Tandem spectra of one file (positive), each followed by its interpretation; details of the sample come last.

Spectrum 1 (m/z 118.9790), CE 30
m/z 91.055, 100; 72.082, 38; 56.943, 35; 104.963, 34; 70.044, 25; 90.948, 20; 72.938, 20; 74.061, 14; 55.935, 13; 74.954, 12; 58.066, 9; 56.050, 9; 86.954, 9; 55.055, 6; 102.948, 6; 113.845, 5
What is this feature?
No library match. Formula: undetermined. Losses from the precursor: C2H4 to 90.948, C2H6O to 72.938. RT 282 s.

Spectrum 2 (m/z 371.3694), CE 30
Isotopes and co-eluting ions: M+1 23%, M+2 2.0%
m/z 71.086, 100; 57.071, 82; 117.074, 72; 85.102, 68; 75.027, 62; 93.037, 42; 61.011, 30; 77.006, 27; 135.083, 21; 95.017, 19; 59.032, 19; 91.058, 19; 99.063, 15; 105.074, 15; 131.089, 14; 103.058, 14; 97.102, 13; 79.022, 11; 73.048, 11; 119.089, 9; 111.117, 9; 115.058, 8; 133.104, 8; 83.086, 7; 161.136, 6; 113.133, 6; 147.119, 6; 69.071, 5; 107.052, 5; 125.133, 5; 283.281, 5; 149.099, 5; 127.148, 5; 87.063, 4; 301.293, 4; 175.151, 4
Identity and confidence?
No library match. Formula: undetermined. Low-mass fragments fit 113.133 C8H17+, 111.117 C8H15+, 97.102 C7H13+, 85.102 C6H13+, 83.086 C6H11+, 71.086 C5H11+, 69.071 C5H9+. RT 282 s.

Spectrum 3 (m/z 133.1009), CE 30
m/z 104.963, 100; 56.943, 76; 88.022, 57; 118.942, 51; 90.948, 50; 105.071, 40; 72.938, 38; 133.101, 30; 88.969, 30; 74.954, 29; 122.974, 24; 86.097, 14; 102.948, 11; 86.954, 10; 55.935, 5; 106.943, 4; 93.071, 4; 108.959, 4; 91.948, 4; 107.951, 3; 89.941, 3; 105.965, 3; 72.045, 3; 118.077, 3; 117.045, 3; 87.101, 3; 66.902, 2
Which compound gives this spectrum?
Likely inorganic or metal-containing ion. RT 281 s.

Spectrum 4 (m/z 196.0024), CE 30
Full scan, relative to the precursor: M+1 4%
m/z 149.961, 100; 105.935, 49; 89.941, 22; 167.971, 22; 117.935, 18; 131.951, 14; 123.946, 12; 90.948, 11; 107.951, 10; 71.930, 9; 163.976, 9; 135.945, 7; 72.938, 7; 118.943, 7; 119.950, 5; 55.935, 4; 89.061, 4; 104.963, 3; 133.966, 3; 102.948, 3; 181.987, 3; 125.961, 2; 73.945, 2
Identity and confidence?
Likely inorganic or metal-containing ion. RT 282 s.

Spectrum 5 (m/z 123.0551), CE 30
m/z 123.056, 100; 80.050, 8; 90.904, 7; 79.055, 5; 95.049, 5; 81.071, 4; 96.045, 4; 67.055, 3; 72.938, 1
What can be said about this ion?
Likely Nicotinamide, NC(=O)c1cccnc1 or a close isomer (C6H6N2O, [M+H]+). RT 281 s.

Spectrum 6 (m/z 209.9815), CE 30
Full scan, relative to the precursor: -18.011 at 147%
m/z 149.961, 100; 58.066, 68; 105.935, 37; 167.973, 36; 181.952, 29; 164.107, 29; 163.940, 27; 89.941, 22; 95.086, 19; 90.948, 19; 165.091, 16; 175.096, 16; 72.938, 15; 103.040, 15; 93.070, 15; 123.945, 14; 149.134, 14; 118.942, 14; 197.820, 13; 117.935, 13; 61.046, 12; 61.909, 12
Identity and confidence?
Likely inorganic or metal-containing ion. RT 281 s.

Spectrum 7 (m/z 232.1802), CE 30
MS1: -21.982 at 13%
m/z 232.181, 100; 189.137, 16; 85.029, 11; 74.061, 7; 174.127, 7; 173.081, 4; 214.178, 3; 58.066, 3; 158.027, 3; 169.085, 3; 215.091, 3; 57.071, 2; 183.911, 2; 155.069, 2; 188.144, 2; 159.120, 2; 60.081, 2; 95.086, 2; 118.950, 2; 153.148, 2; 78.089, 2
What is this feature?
Ion formula probably C14H22N3+. This spectrum alone may not be enough to confirm it. RT 282 s.

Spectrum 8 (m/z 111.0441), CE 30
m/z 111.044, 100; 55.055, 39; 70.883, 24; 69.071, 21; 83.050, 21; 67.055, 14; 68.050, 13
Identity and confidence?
C6H7O2+; most likely C6H6O2 as [M+H]+. No structure assigned. RT 282 s.
Candidates for C6H6O2 [M+H]+, with the chance of each: Hydroquinone, Oc1ccc(O)cc1, p=0.22 | Resorcinol, Oc1cccc(O)c1, p=0.12 | Catechol, Oc1ccccc1O, p=0.07 | other, p=0.59
Annotated peaks: m/z 111.044 C6H7O2+ (precursor) | m/z 83.050 C5H7O+ (CO lost) | m/z 67.055 C5H7+ (CO2 lost) | m/z 55.055 C4H7+ (C2O2 lost)

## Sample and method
Source: Homo sapiens
Mass spectrometer: Agilent 6545 QTOF
Run details: extract: 80% methanol; genotype: KDM2B knockdown (shKDM2B); material: breast cancer cells; strain: MDA-MB-231; chromatography: Reversed phase; Agilent InfityLab Poroshell 120 SB-C18 (100 x 2.1mm, 2.7um)
Title: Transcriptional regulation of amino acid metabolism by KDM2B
